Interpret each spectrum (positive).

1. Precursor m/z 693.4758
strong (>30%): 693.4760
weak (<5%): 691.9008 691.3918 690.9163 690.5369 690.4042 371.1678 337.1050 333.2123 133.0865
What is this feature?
Best ion formula, uncertain: C34H70NaO12+. This scan alone may not settle the call. It comes off at 4.7 min.

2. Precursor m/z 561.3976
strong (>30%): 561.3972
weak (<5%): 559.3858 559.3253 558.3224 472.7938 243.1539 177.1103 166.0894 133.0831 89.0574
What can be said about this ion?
Best ion formula, uncertain: C28H58NaO9+. This scan alone may not settle the call. It comes off at 4.7 min.

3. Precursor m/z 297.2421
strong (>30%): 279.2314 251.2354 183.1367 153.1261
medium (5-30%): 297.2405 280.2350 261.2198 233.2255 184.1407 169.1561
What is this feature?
Likely formula C18H32O3 ([M+H]+, ion C18H33O3+). It comes off at 4.7 min.

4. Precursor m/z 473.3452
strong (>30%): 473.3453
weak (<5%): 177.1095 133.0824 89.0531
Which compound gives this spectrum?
Best ion formula, uncertain: C26H49O7+. This scan alone may not settle the call. It comes off at 4.7 min.

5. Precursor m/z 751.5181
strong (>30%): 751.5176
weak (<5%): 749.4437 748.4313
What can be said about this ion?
The ion is C37H76NaO13+. Another ion of the same compound would help confirm this. It comes off at 4.8 min.

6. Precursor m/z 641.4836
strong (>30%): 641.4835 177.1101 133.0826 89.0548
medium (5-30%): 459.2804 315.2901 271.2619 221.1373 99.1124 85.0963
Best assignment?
The ion is C33H69O11+. It comes off at 4.9 min.

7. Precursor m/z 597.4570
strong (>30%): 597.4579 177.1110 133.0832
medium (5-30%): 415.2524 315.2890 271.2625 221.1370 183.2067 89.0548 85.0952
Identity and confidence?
Likely formula C31H64O10 ([M+H]+, ion C31H65O10+). It comes off at 4.9 min.

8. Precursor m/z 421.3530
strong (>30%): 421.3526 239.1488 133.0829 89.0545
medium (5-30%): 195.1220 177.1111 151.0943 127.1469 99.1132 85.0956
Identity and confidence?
The ion is C23H49O6+. This scan alone may not settle the call. It comes off at 4.9 min.

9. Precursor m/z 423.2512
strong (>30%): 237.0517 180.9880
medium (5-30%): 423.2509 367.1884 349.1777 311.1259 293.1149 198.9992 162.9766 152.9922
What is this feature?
Likely dibutyl 2-dibutoxyphosphorylbutanedioate, CCCCOC(=O)CC(C(=O)OCCCC)P(=O)(OCCCC)OCCCC (C20H39O7P, [M+H]+). It comes off at 5.0 min.
Chance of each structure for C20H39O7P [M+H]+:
0.76 dibutyl 2-dibutoxyphosphorylbutanedioate, CCCCOC(=O)CC(C(=O)OCCCC)P(=O)(OCCCC)OCCCC
0.24 none of these

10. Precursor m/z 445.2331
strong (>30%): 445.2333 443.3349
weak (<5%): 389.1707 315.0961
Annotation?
The ion is C20H39NaO7P+. Another ion of the same compound would help confirm this. Much of the strong signal is not assigned to this ion. It comes off at 5.0 min.

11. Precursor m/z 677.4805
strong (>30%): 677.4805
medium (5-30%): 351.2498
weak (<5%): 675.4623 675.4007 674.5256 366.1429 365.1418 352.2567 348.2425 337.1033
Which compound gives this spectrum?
Best ion formula, uncertain: C34H70NaO11+. Another ion of the same compound would help confirm this. It comes off at 5.0 min.

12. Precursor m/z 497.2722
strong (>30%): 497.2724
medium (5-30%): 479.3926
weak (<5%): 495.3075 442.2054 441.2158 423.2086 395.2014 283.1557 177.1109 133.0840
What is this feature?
The ion is C24H42NaO9+. Another ion of the same compound would help confirm this. It comes off at 5.0 min.

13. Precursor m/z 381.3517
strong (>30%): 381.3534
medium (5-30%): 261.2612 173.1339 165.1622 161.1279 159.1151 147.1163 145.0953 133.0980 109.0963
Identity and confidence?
Best ion formula, uncertain: C28H45+. It comes off at 5.1 min.

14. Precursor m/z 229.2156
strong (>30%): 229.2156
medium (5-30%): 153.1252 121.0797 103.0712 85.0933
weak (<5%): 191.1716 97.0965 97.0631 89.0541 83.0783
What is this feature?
The ion is C14H29O2+. This scan alone may not settle the call. It comes off at 5.1 min.

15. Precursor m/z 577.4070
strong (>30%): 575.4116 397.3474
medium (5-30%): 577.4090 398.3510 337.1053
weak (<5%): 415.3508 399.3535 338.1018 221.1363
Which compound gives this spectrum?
Best ion formula, uncertain: C34H57O7+. This scan alone may not settle the call. It comes off at 5.1 min.
Chance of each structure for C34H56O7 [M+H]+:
0.16 CC1CCC2(CC3CC4C5CCC6CC(OC7OC(CO)C(O)C(O)C7O)CCC6(C)C5CCC4(C)C3C2C)OC1
0.10 CC(C)C(C)CCC(C)C1CCC2C3CC=C4CC(OC5OC(CO)C(O)C(O)C5O)CCC4(C)C3C(=O)CC12C
0.74 none of these

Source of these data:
Sample origin: Homo sapiens
Mass spectrometer: maXis
Material: skin
Clinical group: healthy
Project: DrugMetabolism
Tags: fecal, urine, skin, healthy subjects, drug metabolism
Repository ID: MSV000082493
